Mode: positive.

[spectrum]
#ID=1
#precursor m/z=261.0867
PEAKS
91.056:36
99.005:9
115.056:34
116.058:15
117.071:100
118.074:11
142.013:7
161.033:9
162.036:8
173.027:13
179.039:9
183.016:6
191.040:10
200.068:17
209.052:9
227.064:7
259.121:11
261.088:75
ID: Tentatively Felbamate, NC(=O)OCC(COC(N)=O)c1ccccc1 or a related isomer (C11H14N2O4, [M+Na]+). Estimated probability 0.58. tR 3.6 min.
Chance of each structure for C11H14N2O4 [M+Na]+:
- Felbamate, NC(=O)OCC(COC(N)=O)c1ccccc1: 34%
- not listed: 66%
Peak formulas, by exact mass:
- 91.056 = C7H7+ loss of C4H7N2NaO4
- 99.005 = C2H4NaO3+ loss of C9H10N2O
- 117.071 = C9H9+ loss of C2H5N2NaO4
- 200.068 = C10H11NNaO2+ loss of CH3NO2
- 209.052 = C7H10N2NaO4+ loss of C4H4
- 261.088 = C11H14N2NaO4+ precursor

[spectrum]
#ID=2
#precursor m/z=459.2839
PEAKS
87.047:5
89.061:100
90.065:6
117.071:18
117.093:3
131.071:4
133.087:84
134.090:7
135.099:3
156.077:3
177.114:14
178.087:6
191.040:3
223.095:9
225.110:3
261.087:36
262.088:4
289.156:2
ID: Likely decaethylene glycol, OCCOCCOCCOCCOCCOCCOCCOCCOCCOCCO (C20H42O11, [M+H]+). Class: Organooxygen compounds. Estimated probability 0.82. tR 3.6 min.
Chance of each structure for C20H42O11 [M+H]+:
- decaethylene glycol, OCCOCCOCCOCCOCCOCCOCCOCCOCCOCCO: 82%
- not listed: 18%
Peak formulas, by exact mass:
- 89.061 = C4H9O2+ (*CCOCCO)
- 117.071 = C9H9+
- 133.087 = C6H13O3+ (*CCOCCOCCO)
- 177.114 = C8H17O4+ (*CCOCCOCCOCCO)
- 223.095 = C12H15O4+

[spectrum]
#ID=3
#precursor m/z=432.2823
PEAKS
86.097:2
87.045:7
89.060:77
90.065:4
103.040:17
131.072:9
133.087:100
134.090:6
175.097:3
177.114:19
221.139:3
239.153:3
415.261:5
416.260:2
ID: Likely Nonaethylene glycol, OCCOCCOCCOCCOCCOCCOCCOCCOCCO (C18H38O10, [M+NH4]+). Class: Organooxygen compounds. Estimated probability 0.85. tR 3.5 min.
Chance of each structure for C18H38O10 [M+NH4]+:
- Nonaethylene glycol, OCCOCCOCCOCCOCCOCCOCCOCCOCCO: 85%
- not listed: 15%
Peak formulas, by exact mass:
- 87.045 = C4H7O2+
- 89.060 = C4H9O2+ (*CCOCCO)
- 103.040 = C4H7O3+
- 131.072 = C6H11O3+
- 133.087 = C6H13O3+ (*CCOCCOCCO)
- 177.114 = C8H17O4+ (*CCOCCOCCOCCO)

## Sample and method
Sample origin: Homo sapiens
MS platform: maXis
This injection: method: C18 RP-UHPLC, positive ESI, Bruker maXis Impact HD; extract: 90% ethanol, resuspended in 50% methanol; material: feces (swab extract)
Project: feeding study
